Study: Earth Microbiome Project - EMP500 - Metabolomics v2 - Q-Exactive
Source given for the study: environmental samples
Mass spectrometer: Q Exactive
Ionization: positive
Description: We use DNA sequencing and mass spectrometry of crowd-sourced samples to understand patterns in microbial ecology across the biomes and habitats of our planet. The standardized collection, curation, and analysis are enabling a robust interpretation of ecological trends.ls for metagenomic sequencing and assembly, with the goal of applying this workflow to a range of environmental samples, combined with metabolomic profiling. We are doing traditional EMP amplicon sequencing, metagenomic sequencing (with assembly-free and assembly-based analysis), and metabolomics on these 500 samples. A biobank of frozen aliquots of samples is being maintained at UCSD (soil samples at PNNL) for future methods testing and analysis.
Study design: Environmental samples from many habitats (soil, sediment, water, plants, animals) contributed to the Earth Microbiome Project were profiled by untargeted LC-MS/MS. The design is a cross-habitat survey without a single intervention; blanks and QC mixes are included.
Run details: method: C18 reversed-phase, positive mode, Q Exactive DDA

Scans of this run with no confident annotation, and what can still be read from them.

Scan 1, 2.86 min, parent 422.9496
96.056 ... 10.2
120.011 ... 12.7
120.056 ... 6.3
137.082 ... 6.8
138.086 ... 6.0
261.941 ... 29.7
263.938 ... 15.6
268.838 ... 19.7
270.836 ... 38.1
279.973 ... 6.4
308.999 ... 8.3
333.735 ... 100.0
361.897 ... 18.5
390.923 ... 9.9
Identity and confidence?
By mass alone: 137.082 C6H9N4+, 120.056 C6H6N3+, 96.056 C4H6N3+.

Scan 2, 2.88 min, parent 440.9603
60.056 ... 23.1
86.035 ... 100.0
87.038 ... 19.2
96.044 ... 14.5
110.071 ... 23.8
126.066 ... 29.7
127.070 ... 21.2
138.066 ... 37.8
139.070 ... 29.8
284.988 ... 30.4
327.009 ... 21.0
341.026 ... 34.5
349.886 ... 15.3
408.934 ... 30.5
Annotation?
Precursor loses CH4O to 408.934. By mass alone: 138.066 C6H8N3O+, 126.066 C5H8N3O+, 110.071 C5H8N3+, 96.044 C5H6NO+.

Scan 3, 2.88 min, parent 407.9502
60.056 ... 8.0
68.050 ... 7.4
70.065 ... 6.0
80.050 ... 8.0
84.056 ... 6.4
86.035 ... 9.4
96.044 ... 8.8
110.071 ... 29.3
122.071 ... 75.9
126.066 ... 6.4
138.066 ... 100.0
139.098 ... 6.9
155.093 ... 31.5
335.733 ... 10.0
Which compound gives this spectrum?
By mass alone: 155.093 C6H11N4O+, 139.098 C6H11N4+, 138.066 C6H8N3O+, 126.066 C5H8N3O+, 122.071 C6H8N3+, 110.071 C5H8N3+, 96.044 C5H6NO+, 84.056 C3H6N3+, 80.050 C5H6N+, 70.065 C4H8N+, 68.050 C4H6N+.

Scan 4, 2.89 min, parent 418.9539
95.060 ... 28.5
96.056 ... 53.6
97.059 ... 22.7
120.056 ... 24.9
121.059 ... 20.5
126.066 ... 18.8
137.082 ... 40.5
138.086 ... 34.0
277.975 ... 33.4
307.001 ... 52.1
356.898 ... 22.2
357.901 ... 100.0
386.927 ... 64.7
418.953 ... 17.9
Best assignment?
Precursor loses CH4O to 386.927. By mass alone: 137.082 C6H9N4+, 126.066 C5H8N3O+, 120.056 C6H6N3+, 96.056 C4H6N3+, 95.060 C5H7N2+.

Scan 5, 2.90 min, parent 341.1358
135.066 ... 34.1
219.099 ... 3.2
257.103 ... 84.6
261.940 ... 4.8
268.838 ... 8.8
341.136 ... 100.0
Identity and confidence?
C16H17N6O3+; most likely C16H16N6O3 as [M+H]+. No structure assigned.
Candidates for C16H16N6O3 [M+H]+, with the chance of each: clathridimine, CN1C(=N)NC(=Nc2nc(Cc3ccc4c(c3)OCO4)cn2C)C1=O: 0.14 | Cc1noc(CNc2ncc(Cc3ccc4c(c3)OCO4)c(N)n2)n1 (in silico): 0.05 | other: 0.81
Peak formulas, by exact mass: 341.136 = C16H17N6O3+ (precursor) | 257.103 = C13H13N4O2+ loss of C3H4N2O | 135.066 = C6H7N4+

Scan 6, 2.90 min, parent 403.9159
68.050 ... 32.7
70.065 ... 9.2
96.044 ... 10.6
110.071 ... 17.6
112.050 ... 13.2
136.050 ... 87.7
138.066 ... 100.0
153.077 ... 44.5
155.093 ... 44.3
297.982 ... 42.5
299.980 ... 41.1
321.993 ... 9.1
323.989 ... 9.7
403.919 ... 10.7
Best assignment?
Best ion formula, uncertain: C11H10Br2N5O2+. What was isolated is the M+2 isotope of that ion.

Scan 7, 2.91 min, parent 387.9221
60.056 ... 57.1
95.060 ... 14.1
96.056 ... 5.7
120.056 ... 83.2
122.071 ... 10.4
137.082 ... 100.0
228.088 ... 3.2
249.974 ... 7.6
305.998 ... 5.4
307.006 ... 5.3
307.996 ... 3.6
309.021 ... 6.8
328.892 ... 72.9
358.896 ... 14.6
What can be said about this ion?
By mass alone: 137.082 C6H9N4+, 122.071 C6H8N3+, 120.056 C6H6N3+, 96.056 C4H6N3+, 95.060 C5H7N2+.

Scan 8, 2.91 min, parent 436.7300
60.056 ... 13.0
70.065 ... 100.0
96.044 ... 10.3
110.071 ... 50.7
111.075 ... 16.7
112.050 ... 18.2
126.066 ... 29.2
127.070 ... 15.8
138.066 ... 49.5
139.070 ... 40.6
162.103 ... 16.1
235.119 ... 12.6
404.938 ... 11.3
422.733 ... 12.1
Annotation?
By mass alone: 162.103 C9H12N3+, 138.066 C6H8N3O+, 126.066 C5H8N3O+, 112.050 C4H6N3O+, 110.071 C5H8N3+, 96.044 C5H6NO+, 70.065 C4H8N+.
